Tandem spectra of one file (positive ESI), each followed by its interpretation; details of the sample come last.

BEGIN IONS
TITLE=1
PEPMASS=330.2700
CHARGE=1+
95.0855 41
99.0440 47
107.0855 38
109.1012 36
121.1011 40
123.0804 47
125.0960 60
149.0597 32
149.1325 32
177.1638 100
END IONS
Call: Low-mass fragments fit 109.1012 C8H13+, 107.0855 C8H11+, 95.0855 C7H11+. No formula scored well. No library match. Retention 200 s.

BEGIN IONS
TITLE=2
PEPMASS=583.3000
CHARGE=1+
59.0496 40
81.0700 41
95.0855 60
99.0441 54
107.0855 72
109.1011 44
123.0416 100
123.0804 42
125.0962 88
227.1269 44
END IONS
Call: Low-mass fragments fit 109.1011 C8H13+, 107.0855 C8H11+, 95.0855 C7H11+. No formula scored well. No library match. Retention 208 s.

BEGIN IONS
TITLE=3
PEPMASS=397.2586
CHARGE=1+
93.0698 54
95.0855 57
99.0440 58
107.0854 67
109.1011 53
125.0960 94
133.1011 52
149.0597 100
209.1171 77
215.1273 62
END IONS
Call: C22H37O6+; most likely C22H36O6 as [M+H]+. No structure assigned. Retention 209 s.

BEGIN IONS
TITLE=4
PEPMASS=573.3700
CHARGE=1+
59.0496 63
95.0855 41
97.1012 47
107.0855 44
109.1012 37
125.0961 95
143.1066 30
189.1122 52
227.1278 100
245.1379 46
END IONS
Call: Low-mass fragments fit 107.0855 C8H11+, 97.1012 C7H13+, 59.0496 C3H7O+. Candidate ion formulas, none certain: C34H54O5P+ 0.17. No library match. Retention 216 s.

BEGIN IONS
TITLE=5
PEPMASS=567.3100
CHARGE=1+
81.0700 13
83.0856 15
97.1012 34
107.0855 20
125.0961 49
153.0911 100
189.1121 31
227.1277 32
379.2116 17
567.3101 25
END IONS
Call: Low-mass fragments fit 107.0855 C8H11+, 97.1012 C7H13+, 83.0856 C6H11+. Candidate ion formulas, none certain: C37H43O5+ 0.26; C28H48NaO10+ 0.08. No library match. Retention 216 s.

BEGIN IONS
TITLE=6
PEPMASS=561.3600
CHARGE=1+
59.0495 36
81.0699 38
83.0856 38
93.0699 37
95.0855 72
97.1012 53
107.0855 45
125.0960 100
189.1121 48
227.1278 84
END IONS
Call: Low-mass fragments fit 107.0855 C8H11+, 97.1012 C7H13+, 95.0855 C7H11+. Candidate ion formulas, none certain: C29H53O10+ 0.18; C36H49O5+ 0.12. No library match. Retention 218 s.

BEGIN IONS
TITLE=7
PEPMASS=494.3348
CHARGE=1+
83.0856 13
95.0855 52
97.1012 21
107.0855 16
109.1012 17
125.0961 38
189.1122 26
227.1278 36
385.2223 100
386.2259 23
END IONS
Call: Low-mass fragments fit 109.1012 C8H13+, 97.1012 C7H13+, 95.0855 C7H11+. No formula scored well. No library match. Retention 220 s.

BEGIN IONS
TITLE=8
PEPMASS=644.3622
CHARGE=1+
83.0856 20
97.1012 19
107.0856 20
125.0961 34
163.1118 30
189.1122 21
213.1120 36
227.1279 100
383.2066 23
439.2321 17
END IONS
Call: Low-mass fragments fit 107.0856 C8H11+, 97.1012 C7H13+, 83.0856 C6H11+. Candidate ion formulas, none certain: C32H54NO12+ 0.16. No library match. Retention 224 s.

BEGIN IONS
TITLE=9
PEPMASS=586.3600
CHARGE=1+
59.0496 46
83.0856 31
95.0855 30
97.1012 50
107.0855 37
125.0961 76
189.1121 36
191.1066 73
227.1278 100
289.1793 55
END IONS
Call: Tentative composition C30H52NO10+. Another ion of the same compound would help confirm this. Retention 225 s.

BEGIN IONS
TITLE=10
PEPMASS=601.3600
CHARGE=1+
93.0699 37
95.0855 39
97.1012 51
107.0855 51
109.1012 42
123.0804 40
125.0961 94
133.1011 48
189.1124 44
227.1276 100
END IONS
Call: Tentative composition C31H53O11+. Another ion of the same compound would help confirm this. Retention 226 s.

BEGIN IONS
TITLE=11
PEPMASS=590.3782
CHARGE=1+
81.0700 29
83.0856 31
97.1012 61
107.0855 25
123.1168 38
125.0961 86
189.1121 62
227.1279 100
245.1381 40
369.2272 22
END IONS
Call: Low-mass fragments fit 123.1168 C9H15+, 97.1012 C7H13+, 83.0856 C6H11+. Candidate ion formulas, none certain: C32H52N3O7+ 0.11. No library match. Retention 229 s.

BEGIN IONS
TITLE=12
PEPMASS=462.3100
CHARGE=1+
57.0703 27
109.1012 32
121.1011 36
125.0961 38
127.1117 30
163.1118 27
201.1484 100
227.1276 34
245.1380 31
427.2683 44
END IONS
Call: Low-mass fragments fit 109.1012 C8H13+, 57.0703 C4H9+. No formula scored well. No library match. Retention 230 s.

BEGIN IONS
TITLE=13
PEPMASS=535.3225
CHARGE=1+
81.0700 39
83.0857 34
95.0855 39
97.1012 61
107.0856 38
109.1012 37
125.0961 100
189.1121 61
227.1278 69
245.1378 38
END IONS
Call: Low-mass fragments fit 97.1012 C7H13+, 95.0855 C7H11+, 81.0700 C6H9+. Candidate ion formulas, none certain: C25H47N2O10+ 0.10. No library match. Retention 230 s.

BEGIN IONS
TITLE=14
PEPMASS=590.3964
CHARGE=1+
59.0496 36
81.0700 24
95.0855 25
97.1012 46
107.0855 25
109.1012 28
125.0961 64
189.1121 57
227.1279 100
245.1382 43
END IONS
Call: Low-mass fragments fit 109.1012 C8H13+, 97.1012 C7H13+, 59.0496 C3H7O+. No formula scored well. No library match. Retention 231 s.

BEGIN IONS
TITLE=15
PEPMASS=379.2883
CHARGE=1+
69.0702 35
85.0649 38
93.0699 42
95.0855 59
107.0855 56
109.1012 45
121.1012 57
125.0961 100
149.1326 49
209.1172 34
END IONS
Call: Low-mass fragments fit 149.1326 C11H17+, 107.0855 C8H11+, 95.0855 C7H11+. Candidate ion formulas, none certain: C20H43O4S+ 0.37. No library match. Retention 231 s.

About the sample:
Sample origin: Homo sapiens
Acquired on: Q Exactive
Extract: ethanol-water (9:1)
Material: oral cavity swab
Method: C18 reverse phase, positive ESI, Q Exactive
Time: day 4
